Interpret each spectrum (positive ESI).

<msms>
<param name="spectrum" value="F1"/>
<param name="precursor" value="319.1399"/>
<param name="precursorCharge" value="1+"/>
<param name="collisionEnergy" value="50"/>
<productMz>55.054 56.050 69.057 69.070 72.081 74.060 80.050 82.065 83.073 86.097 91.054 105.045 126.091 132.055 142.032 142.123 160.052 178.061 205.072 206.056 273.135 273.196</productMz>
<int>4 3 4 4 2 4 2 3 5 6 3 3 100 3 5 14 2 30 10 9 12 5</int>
<annotation>"C4H7+" "" "" "C5H9+" "" "" "" "" "" "C5H12N+" "" "" "C7H12NO+" "" "" "" "" "C8H8N3O2+" "C9H9N4O2+" "C9H8N3O3+" "C14H17N4O2+" ""</annotation>
</msms>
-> Ion formula probably C15H19N4O4+. This spectrum alone may not be enough to confirm it. Confidence 0.77. Retention 1.7 min.
Ranked candidates for C15H18N4O4 [M+H]+: YH dipeptide, NC(Cc1ccc(O)cc1)C(=O)NC(Cc1cnc[nH]1)C(=O)O, p=54% | other, p=46%

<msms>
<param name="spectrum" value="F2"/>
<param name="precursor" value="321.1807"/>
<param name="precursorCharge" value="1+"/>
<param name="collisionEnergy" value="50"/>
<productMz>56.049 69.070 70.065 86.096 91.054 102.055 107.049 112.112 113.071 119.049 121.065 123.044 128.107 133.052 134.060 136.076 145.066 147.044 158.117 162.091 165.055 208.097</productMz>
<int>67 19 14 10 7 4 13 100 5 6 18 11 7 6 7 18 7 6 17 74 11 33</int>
<annotation>"C3H6N+" "C5H9+" "C4H8N+" "C5H12N+" "C7H7+" "C4H8NO2+" "C7H7O+" "C7H14N+" "C5H9N2O+" "C8H7O+" "C8H9O+" "C7H7O2+" "C7H14NO+" "" "C8H8NO+" "C8H10NO+" "" "C9H7O2+" "C8H16NO2+" "C10H12NO+" "C9H9O3+" "C11H14NO3+"</annotation>
</msms>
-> C17H25N2O4+; most likely C17H24N2O4 as [M+H]+. No structure assigned. Confidence 0.86. Retention 1.7 min.

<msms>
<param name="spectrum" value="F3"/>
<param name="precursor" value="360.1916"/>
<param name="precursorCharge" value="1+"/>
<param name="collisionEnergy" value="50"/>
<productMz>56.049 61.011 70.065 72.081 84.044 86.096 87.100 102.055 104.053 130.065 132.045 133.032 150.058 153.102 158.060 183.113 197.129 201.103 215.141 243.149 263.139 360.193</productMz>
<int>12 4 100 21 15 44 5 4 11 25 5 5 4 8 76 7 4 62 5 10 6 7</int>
<annotation>"C3H6N+" "" "C4H8N+" "C4H10N+" "C4H6NO+" "C5H12N+" "" "C4H8NO2+" "" "C9H8N+" "C8H6NO+" "" "" "C8H13N2O+" "C10H8NO+" "C9H15N2O2+" "" "C12H13N2O+" "" "C15H19N2O+" "C14H19N2O3+" "C19H26N3O4+ (precursor)"</annotation>
</msms>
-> C19H26N3O4+; most likely C19H25N3O4 as [M+H]+. No structure assigned. Confidence 0.79. Retention 1.7 min.

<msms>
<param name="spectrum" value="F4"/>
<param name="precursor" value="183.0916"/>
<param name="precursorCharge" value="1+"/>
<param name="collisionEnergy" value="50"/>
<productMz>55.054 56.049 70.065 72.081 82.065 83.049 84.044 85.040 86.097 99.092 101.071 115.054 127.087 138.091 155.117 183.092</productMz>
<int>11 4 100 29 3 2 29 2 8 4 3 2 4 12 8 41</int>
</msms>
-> Ion formula C12H11N2+; adduct and structure open. The spectrum may be mixed. Retention 1.7 min.

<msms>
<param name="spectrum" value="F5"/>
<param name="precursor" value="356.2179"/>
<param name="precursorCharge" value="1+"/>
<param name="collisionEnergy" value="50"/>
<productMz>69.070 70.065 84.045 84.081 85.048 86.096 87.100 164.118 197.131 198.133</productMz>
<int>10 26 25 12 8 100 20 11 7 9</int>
<annotation>"C5H9+" "C4H8N+" "C4H6NO+" "C5H10N+" "" "C5H12N+" "" "C9H14N3+" "" ""</annotation>
</msms>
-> C17H30N3O5+; most likely C17H29N3O5 as [M+H]+. No structure assigned. Confidence 0.73. Retention 1.7 min.

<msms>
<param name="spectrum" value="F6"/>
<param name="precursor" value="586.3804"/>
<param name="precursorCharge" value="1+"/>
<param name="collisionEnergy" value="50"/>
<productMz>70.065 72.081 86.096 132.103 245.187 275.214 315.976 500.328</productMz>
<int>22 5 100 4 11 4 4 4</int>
<annotation>"C4H8N+" "C4H10N+" "C5H12N+" "C6H14NO2+" "C12H25N2O3+" "" "" ""</annotation>
</msms>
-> Ion formula probably C28H52N5O8+. Confidence 0.63. Retention 1.7 min.

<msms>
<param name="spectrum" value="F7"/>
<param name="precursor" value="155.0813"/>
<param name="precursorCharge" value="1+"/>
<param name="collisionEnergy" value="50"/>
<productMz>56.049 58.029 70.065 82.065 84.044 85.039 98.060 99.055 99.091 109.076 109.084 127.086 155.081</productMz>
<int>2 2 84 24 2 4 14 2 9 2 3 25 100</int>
<annotation>"" "" "C4H8N+" "C5H8N+" "" "C3H5N2O+" "C5H8NO+" "" "C5H11N2+" "" "" "C6H11N2O+" "C7H11N2O2+ (precursor)"</annotation>
</msms>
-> [M+H]+ of C7H10N2O2; a weak lead is Cyclo-prolylglycine, O=C1NCC(=O)N2CCCC12 or something close to it. Confidence 0.62. Retention 1.7 min.
Ranked candidates for C7H10N2O2 [M+H]+: Cyclo-prolylglycine, O=C1NCC(=O)N2CCCC12, p=62% | other, p=38%

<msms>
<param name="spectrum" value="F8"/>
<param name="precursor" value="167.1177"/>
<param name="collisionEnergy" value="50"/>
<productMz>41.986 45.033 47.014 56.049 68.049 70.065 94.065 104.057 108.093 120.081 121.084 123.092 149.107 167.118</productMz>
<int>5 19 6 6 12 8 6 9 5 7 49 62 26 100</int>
<annotation>"" "C2H5O+" "" "C3H6N+" "C4H6N+" "C4H8N+" "C6H8N+" "" "" "C8H10N+" "" "C7H11N2+" "C9H13N2+" "C9H15N2O+ (precursor)"</annotation>
</msms>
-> C9H15N2O+; most likely C9H14N2O as [M+H]+. No structure assigned. Confidence 0.72. Retention 1.9 min.

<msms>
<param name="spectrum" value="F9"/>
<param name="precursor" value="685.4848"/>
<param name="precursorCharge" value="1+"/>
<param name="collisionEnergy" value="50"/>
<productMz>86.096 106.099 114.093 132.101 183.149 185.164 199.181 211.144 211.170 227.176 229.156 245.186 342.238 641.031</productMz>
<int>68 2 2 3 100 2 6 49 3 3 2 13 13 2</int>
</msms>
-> Small ions: 86.096 C5H12N+. Possible markers: 86.096 (leucine or isoleucine immonium). Retention 2.0 min.

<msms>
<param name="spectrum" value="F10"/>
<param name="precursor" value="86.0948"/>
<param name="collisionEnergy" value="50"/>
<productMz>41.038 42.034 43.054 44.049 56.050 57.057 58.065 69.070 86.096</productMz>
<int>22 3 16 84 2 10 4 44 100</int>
<annotation>"C3H5+" "" "C3H7+" "C2H6N+" "" "" "C3H8N+" "C5H9+" "C5H12N+ (precursor)"</annotation>
</msms>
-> C5H12N+; most likely C5H11N as [M+H]+. No structure assigned. Confidence 0.83. Retention 2.1 min.
Ranked candidates for C5H11N [M+H]+: Piperidine, C1CCNCC1, p=11% | other, p=89%

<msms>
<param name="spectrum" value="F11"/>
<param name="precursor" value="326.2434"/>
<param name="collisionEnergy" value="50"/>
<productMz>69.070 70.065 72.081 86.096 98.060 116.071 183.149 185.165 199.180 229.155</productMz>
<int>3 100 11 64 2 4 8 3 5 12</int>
<annotation>"" "C4H8N+" "C4H10N+" "C5H12N+" "" "C5H10NO2+" "C10H19N2O+" "" "C11H23N2O+" "C11H21N2O3+"</annotation>
</msms>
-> Ion formula probably C17H32N3O3+. Confidence 0.61. The spectrum may be mixed. Retention 2.1 min.

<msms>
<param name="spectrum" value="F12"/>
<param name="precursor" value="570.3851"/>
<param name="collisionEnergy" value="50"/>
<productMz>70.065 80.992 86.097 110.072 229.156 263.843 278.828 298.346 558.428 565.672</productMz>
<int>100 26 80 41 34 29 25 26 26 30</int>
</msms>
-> Small ions: 86.097 C5H12N+, 70.065 C4H8N+. Possible markers: 86.097 (leucine or isoleucine immonium), 70.065 (proline immonium). Retention 2.3 min.

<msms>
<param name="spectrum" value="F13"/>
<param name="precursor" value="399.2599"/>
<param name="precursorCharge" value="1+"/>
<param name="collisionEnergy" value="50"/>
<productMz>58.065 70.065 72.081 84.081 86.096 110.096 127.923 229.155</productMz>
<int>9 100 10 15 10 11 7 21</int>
<annotation>"C3H8N+" "C4H8N+" "C4H10N+" "C5H10N+" "C5H12N+" "C7H12N+" "" "C11H21N2O3+"</annotation>
</msms>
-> [M+H]+ of C19H34N4O5; a weak lead is CCC(C)C(NC(=O)C1CCCN1C(=O)C(NC(=O)C(C)N)C(C)C)C(=O)O or something close to it. Confidence 0.52. Retention 2.3 min.
Ranked candidates for C19H34N4O5 [M+H]+: CCC(C)C(NC(=O)C1CCCN1C(=O)C(NC(=O)C(C)N)C(C)C)C(=O)O, p=19% | CC(C)CC(NC(=O)C1CCCN1C(=O)C(NC(=O)C(C)N)C(C)C)C(=O)O (in silico), p=3% | other, p=78%

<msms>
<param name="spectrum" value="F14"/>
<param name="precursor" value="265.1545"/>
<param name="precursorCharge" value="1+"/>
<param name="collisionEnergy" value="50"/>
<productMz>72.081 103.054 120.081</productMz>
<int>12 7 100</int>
<annotation>"C4H10N+" "C8H7+" "C8H10N+"</annotation>
</msms>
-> [M+H]+ of C14H20N2O3; probably Phenylalanylvaline, CC(C)C(NC(=O)C(N)Cc1ccccc1)C(=O)O or a near isomer. Likely class: Carboxylic acids and derivatives. Confidence 0.79. Retention 2.3 min.
Ranked candidates for C14H20N2O3 [M+H]+: Phenylalanylvaline, CC(C)C(NC(=O)C(N)Cc1ccccc1)C(=O)O, p=79% | other, p=21%

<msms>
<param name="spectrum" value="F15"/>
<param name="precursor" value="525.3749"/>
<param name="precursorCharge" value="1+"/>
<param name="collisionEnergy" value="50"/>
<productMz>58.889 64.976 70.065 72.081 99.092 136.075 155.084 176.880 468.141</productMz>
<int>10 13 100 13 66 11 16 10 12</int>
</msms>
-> Small ions: 136.075 C8H10NO+, 99.092 C5H11N2+, 72.081 C4H10N+, 70.065 C4H8N+. Possible markers: 70.065 (proline immonium). Retention 2.5 min.

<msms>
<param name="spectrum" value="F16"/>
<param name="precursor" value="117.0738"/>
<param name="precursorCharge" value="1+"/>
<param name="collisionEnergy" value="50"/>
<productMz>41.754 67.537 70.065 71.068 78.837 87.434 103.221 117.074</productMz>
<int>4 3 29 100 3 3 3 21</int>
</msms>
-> Ion formula C5H10NO2+; adduct and structure open. The selected precursor is its M+1 isotope peak. Retention 2.7 min.

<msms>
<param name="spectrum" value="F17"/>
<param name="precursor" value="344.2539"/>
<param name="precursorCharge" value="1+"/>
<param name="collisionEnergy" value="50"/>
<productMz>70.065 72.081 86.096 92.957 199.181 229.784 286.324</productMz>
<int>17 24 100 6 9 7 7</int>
<annotation>"C4H8N+" "C4H10N+" "C5H12N+" "" "C11H23N2O+" "" ""</annotation>
</msms>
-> [M+H]+ of C17H33N3O4; a weak lead is Leu-Ile-Val, CCC(C)C(NC(=O)C(N)CC(C)C)C(=O)NC(C(=O)O)C(C)C or something close to it. Confidence 0.51. Retention 2.7 min.
Ranked candidates for C17H33N3O4 [M+H]+: Ile-Ile-Val, CCC(C)C(N)C(=O)NC(C(=O)NC(C(=O)O)C(C)C)C(C)CC, p=18% | Leu-Ile-Val, CCC(C)C(NC(=O)C(N)CC(C)C)C(=O)NC(C(=O)O)C(C)C, p=7% | Ile-Leu-Val, CCC(C)C(N)C(=O)NC(CC(C)C)C(=O)NC(C(=O)O)C(C)C, p=7% | Leu-Leu-Val, CC(C)CC(N)C(=O)NC(CC(C)C)C(=O)NC(C(=O)O)C(C)C, p=5% | other, p=63%

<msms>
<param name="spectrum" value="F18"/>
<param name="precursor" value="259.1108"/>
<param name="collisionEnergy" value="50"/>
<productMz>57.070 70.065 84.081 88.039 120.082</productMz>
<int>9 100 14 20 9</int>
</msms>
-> Tentative formulas, best first: C11H19N2O3S+ (score 0.90, explains 88%). If right, neutral C11H18N2O3S, [M+H]+. Under C11H19N2O3S+: main product ions: 120.082 C8H10N+, 88.039 C3H6NO2+, 84.081 C5H10N+, 70.065 C4H8N+, 57.070 C4H9+. Retention 2.8 min.

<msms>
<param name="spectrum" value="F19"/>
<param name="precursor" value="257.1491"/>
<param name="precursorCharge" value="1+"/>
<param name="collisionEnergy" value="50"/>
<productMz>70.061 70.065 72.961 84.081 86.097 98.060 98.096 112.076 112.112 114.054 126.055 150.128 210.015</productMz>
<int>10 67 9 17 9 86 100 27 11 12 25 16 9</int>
<annotation>"" "C4H8N+" "" "C5H10N+" "C5H12N+" "C5H8NO+" "C6H12N+" "C6H10NO+" "C7H14N+" "" "C6H8NO2+" "C10H16N+" ""</annotation>
</msms>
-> C12H21N2O4+; most likely C12H20N2O4 as [M+H]+. No structure assigned. Confidence 0.72. Retention 2.8 min.
Ranked candidates for C12H20N2O4 [M+H]+: CCC(C)C(NC(=O)CN1CCCC1=O)C(=O)O, p=10% | CC(C)CC(NC(=O)C1CCCN1C=O)C(=O)O (in silico), p=6% | CCC(C)C(NC(=O)C1CCCN1C=O)C(=O)O (in silico), p=5% | CC(C)CC(NC(=O)CN1CCCC1=O)C(=O)O, p=3% | other, p=76%

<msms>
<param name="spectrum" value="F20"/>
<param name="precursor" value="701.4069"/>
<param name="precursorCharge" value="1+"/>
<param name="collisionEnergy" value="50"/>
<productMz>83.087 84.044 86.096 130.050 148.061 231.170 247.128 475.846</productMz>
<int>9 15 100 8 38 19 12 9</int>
<annotation>"" "C4H6NO+" "C5H12N+" "C5H8NO3+" "" "C11H23N2O3+" "C10H19N2O5+" ""</annotation>
</msms>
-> Ion formula probably C32H57N6O11+. Confidence 0.66. Retention 2.9 min.

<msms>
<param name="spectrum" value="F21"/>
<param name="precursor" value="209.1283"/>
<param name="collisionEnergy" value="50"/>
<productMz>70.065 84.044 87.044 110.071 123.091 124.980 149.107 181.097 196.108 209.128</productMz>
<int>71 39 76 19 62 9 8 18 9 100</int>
<annotation>"C4H8N+" "C4H6NO+" "C4H7O2+" "" "C7H11N2+" "" "C9H13N2+" "C9H13N2O2+" "" "C11H17N2O2+ (precursor)"</annotation>
</msms>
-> Ion formula probably C11H17N2O2+. Confidence 0.85. Retention 3.0 min.

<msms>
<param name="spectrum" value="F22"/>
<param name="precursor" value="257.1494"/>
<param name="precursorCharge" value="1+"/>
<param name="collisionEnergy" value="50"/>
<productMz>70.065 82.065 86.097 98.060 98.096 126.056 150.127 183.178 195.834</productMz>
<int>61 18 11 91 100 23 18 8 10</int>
<annotation>"C4H8N+" "C5H8N+" "C5H12N+" "C5H8NO+" "C6H12N+" "C6H8NO2+" "C10H16N+" "" ""</annotation>
</msms>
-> C12H21N2O4+; most likely C12H20N2O4 as [M+H]+. No structure assigned. Confidence 0.73. Retention 3.3 min.
Ranked candidates for C12H20N2O4 [M+H]+: CCC(C)C(NC(=O)CN1CCCC1=O)C(=O)O, p=10% | CC(C)CC(NC(=O)C1CCCN1C=O)C(=O)O (in silico), p=6% | CCC(C)C(NC(=O)C1CCCN1C=O)C(=O)O (in silico), p=5% | CC(C)CC(NC(=O)CN1CCCC1=O)C(=O)O, p=3% | other, p=76%

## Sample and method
Species: Escherichia coli
Acquired on: Thermo Orbitrap Exploris 240
Sample: material: culture supernatant; time: 2 h; strain: clinical isolate; dose: 4x MIC; sample source: E coli bacteria medium supernatant; treatment: 4MIC CZA - 0MIC TGC
Project: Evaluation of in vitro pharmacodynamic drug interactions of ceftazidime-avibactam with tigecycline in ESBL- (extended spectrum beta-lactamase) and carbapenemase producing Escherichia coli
